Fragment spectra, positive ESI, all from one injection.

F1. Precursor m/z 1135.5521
	83.0496;13 (C5H7O+)
	85.0289;29 (C4H5O2+)
	97.0287;15 (C5H5O2+)
	111.0443;20 (C6H7O2+)
	171.0650;100 (C8H11O4+)
	189.0755;70 (C8H13O5+)
	455.3150;31 (C29H43O4+)
	485.3256;49 (C30H45O5+)
	503.3363;30 (C30H47O6+)
	521.3466;11
Annotation: [M+H]+ of C54H86O25; a weak lead is CC(=O)OC1C(O)C(OC2C(OC(=O)C34CCC(C)(C)CC3C3=CCC5C6(C)CC(O)C(OC7OC(CO)C(O)C(O)C7O)C(CO)(CO)C6CCC5(C)C3(C)CC4O)OCC(O)C2O)OC(C)C1OC1OCC(O)C(O)C1O or something close to it. Likely class: Prenol lipids. RT = 5.4 min

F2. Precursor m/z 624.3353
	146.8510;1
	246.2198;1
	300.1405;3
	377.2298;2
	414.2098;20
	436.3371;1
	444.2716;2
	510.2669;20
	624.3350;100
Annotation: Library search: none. Ranked ion formulas (unconfirmed): C30H51NNaO11+ 0.09. Precursor loses C6H12O6 to 444.2716. RT = 5.4 min

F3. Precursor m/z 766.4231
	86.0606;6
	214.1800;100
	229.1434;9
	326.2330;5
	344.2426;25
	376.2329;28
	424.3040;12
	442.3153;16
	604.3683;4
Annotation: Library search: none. No formula scored well. Precursor loses C12H20O10 to 442.3153. Small ions: 86.0606 C4H8NO+. RT = 5.4 min

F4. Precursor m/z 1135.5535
	83.0496;15 (C5H7O+)
	85.0289;31 (C4H5O2+)
	97.0286;18 (C5H5O2+)
	111.0443;21 (C6H7O2+)
	171.0650;100 (C8H11O4+)
	189.0756;71 (C8H13O5+)
	455.3143;31 (C29H43O4+)
	485.3257;49 (C30H45O5+)
	503.3372;28 (C30H47O6+)
	521.3461;10
Annotation: [M+H]+ of C54H86O25; a weak lead is CC(=O)OC1C(O)C(OC2C(OC(=O)C34CCC(C)(C)CC3C3=CCC5C6(C)CC(O)C(OC7OC(CO)C(O)C(O)C7O)C(CO)(CO)C6CCC5(C)C3(C)CC4O)OCC(O)C2O)OC(C)C1OC1OCC(O)C(O)C1O or something close to it. Likely class: Prenol lipids. RT = 5.4 min

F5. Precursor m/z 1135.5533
	85.0289;37 (C4H5O2+)
	97.0288;18 (C5H5O2+)
	111.0443;23 (C6H7O2+)
	171.0651;100 (C8H11O4+)
	189.0756;71 (C8H13O5+)
	455.3169;27 (C29H43O4+)
	467.3137;13 (C30H43O4+)
	485.3275;55 (C30H45O5+)
	503.3378;27 (C30H47O6+)
	521.3489;15
Annotation: [M+H]+ of C54H86O25; a weak lead is CC(=O)OC1C(O)C(OC2C(OC(=O)C34CCC(C)(C)CC3C3=CCC5C6(C)CC(O)C(OC7OC(CO)C(O)C(O)C7O)C(CO)(CO)C6CCC5(C)C3(C)CC4O)OCC(O)C2O)OC(C)C1OC1OCC(O)C(O)C1O or something close to it. Likely class: Prenol lipids. RT = 5.4 min

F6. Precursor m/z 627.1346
	85.0290;9 (C4H5O2+)
	286.0468;9
	311.0548;100 (C17H11O6+)
	337.0340;40
	433.0916;63 (C24H17O8+)
	447.0709;32 (C24H15O9+)
	461.0849;18 (C25H17O9+)
	465.0814;97 (C24H17O10+)
	609.1250;10 (C30H25O14+ (H2O lost))
	627.1372;25 (precursor)
Annotation: Ion C30H27O15+, likely [M+H]+ of C30H26O15; structure open. RT = 5.4 min

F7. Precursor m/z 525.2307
	259.1672;2 (C15H24NaO2+)
	261.1829;2 (C15H26NaO2+)
	277.1770;6 (C15H26NaO3+)
	287.0373;2 (C9H12NaO9+)
	289.0526;5 (C9H14NaO9+)
	439.2290;4 (C21H36NaO8+ (C3H2O3 lost))
	463.2310;3 (C23H36NaO8+ (CH2O3 lost))
	481.2405;37 (C23H38NaO9+ (CO2 lost))
	507.2209;6 (C24H36NaO10+ (H2O lost))
	525.2310;100 (precursor)
Annotation: Ion C24H38NaO11+, likely [M+Na]+ of C24H38O11; structure open. This scan alone may not settle the call. RT = 5.4 min

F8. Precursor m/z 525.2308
	277.1775;4 (C15H26NaO3+)
	287.0369;2 (C9H12NaO9+)
	289.0529;2 (C9H14NaO9+)
	439.2339;3 (C23H35O8+ (CH3NaO3 lost))
	463.2301;3 (C23H36NaO8+ (CH2O3 lost))
	481.2405;33 (C23H38NaO9+ (CO2 lost))
	507.2204;6 (C24H36NaO10+ (H2O lost))
	525.2298;100 (precursor)
Annotation: Ion C24H38NaO11+, likely [M+Na]+ of C24H38O11; structure open. RT = 5.4 min

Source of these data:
Organism: Platycodon grandiflorus
MS platform: Orbitrap Fusion
Study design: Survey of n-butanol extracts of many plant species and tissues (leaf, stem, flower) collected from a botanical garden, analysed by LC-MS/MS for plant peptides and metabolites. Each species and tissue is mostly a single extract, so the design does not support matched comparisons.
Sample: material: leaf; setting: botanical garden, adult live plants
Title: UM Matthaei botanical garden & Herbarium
